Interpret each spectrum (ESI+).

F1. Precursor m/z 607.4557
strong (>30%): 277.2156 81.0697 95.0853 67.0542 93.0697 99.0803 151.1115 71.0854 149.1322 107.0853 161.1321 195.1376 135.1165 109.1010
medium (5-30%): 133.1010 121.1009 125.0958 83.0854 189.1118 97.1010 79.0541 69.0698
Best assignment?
Ion formula probably C36H63O7+. This ion alone may not settle the call. (p = 0.89). Elutes at 6.6 min.

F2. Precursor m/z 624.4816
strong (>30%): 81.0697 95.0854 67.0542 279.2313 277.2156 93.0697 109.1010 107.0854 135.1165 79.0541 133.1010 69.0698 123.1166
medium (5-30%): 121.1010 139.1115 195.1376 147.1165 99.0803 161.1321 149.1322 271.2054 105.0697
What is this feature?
Low-mass fragments fit 135.1165 C10H15+, 109.1010 C8H13+, 107.0854 C8H11+, 95.0854 C7H11+, 93.0697 C7H9+, 81.0697 C6H9+, 79.0541 C6H7+, 67.0542 C5H7+. Tentative formulas, best first: C36H66NO7+ (score 0.85, explains 100%). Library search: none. Elutes at 6.6 min.

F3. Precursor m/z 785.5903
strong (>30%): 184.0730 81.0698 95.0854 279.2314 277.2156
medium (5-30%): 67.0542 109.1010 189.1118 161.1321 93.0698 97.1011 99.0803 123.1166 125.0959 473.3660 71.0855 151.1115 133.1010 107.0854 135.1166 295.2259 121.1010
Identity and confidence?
Low-mass fragments fit 161.1321 C12H17+, 109.1010 C8H13+, 99.0803 C6H11O+, 97.1011 C7H13+, 95.0854 C7H11+, 93.0698 C7H9+, 81.0698 C6H9+, 67.0542 C5H7+. Formula: undetermined. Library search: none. Elutes at 6.7 min.

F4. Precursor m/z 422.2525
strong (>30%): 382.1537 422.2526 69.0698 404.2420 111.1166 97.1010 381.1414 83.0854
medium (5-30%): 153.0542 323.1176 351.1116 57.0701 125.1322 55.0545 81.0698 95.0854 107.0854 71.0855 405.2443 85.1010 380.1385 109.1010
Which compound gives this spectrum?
Neutral losses: H2O to 404.2420. Ion formula probably C23H36NO6+. (p = 0.82). Elutes at 6.7 min.
Structure candidates for C23H35NO6 [M+H]+, most likely first: CCCCCCC(C)CC(C)C=CC(=O)NC1CC2(OC1O)C1OC1C(=O)C1OC12, p=31% | none of these, p=69%

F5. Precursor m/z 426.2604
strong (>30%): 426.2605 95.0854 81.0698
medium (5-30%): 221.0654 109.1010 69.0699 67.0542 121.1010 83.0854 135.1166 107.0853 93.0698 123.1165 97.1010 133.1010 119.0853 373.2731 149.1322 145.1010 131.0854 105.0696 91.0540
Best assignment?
Low-mass fragments fit 135.1166 C10H15+, 121.1010 C9H13+, 109.1010 C8H13+, 95.0854 C7H11+, 83.0854 C6H11+, 81.0698 C6H9+, 69.0699 C5H9+, 67.0542 C5H7+. Tentative formulas, best first: C19H41NO7P+ (score 0.41, explains 96%). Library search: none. Elutes at 6.7 min.

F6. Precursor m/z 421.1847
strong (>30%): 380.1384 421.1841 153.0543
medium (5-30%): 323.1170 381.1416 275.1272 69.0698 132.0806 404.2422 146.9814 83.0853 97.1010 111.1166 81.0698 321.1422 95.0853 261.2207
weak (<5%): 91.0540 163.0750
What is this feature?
Neutral losses: C6H10O4 to 275.1272. C22H29O8+; most likely C22H28O8 as [M+H]+. No structure assigned. Elutes at 6.7 min.

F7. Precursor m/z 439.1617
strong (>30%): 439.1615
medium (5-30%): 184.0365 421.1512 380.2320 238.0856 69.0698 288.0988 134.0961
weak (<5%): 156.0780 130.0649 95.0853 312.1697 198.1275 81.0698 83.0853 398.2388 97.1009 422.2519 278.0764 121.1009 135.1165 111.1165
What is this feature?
Neutral losses: H2O to 421.1512. Ion formula probably C25H22F3N2O2+. (p = 0.58). Elutes at 6.8 min.
Structure candidates for C25H21F3N2O2 [M+H]+, most likely first: O=C1Cc2c([nH]c3ccc(C(F)(F)F)cc23)-c2cc(C#CC3(O)CCCCC3)ccc2N1, p=38% | none of these, p=62%

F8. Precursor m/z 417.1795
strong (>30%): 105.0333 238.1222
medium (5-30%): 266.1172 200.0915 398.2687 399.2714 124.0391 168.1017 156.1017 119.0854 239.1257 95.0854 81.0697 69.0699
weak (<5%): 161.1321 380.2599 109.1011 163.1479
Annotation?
C25H25N2O4+; most likely C25H24N2O4 as [M+H]+. No structure assigned. This scan alone may not settle the call. (p = 0.87). Elutes at 6.8 min.

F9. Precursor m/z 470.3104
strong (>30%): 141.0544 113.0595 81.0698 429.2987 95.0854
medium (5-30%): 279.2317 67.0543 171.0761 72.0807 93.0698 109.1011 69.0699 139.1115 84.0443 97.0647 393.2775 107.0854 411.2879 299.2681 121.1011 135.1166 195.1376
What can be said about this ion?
Ion formula probably C25H44NO7+. (p = 0.67). Elutes at 6.8 min.

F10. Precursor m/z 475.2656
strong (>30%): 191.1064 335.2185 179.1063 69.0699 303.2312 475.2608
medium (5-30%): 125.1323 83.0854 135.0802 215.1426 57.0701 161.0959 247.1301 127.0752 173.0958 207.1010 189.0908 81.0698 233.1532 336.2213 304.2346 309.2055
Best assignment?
Low-mass fragments fit 135.0802 C9H11O+, 127.0752 C7H11O2+, 125.1323 C9H17+, 83.0854 C6H11+, 81.0698 C6H9+, 69.0699 C5H9+, 57.0701 C4H9+. Tentative formulas, best first: C25H40NaO7+ (score 0.20, explains 94%). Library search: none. Elutes at 6.8 min.

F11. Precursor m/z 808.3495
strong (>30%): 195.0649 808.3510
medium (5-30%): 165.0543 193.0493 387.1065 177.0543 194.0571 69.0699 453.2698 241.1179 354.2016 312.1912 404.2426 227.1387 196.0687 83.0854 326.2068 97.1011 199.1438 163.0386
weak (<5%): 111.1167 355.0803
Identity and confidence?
Low-mass fragments fit 97.1011 C7H13+, 83.0854 C6H11+, 69.0699 C5H9+. Formula: undetermined. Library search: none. Elutes at 6.9 min.

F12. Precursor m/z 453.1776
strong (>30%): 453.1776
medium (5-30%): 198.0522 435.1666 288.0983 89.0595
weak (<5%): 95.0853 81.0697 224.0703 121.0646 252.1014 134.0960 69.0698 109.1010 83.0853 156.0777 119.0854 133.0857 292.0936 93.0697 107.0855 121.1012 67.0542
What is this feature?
Neutral losses: H2O to 435.1666. Low-mass fragments fit 134.0960 C9H12N+, 121.0646 C8H9O+, 109.1010 C8H13+, 95.0853 C7H11+, 89.0595 C4H9O2+, 83.0853 C6H11+, 81.0697 C6H9+, 69.0698 C5H9+. Formula: undetermined. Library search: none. Elutes at 7.0 min.

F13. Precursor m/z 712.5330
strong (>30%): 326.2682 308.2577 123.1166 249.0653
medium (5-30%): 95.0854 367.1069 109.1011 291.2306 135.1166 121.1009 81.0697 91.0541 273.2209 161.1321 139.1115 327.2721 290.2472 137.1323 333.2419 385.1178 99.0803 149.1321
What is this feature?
Low-mass fragments fit 161.1321 C12H17+, 135.1166 C10H15+, 123.1166 C9H15+, 121.1009 C9H13+, 109.1011 C8H13+, 95.0854 C7H11+, 91.0541 C7H7+, 81.0697 C6H9+. Formula: undetermined. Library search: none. Elutes at 7.0 min.

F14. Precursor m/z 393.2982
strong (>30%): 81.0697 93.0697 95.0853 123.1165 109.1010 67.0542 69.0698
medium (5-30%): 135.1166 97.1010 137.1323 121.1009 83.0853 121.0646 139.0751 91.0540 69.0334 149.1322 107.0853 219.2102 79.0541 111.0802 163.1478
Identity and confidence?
C22H42NaO4+; most likely C22H42O4 as [M+Na]+. No structure assigned. (p = 0.81). Elutes at 7.0 min.
Structure candidates for C22H42O4 [M+Na]+, most likely first: Docosanedioate, O=C(O)CCCCCCCCCCCCCCCCCCCCC(=O)O, p=18% | none of these, p=82%

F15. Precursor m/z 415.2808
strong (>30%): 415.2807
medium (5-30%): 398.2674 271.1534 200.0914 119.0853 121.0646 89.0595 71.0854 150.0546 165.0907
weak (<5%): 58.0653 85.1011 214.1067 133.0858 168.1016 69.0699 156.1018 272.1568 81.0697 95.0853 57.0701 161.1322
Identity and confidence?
Ion formula probably C24H40NaO4+. (p = 0.68). Elutes at 7.1 min.

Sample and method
Source given for the study: Alternaria
Instrument: Q Exactive
Material: fungal culture extract
Extract: ethyl acetate
Method: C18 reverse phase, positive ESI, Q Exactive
Time: 3 weeks
Data set: Chemical and Genetic Fungal Diversity
Keywords: LCMS, ALTERNARIA
Accession: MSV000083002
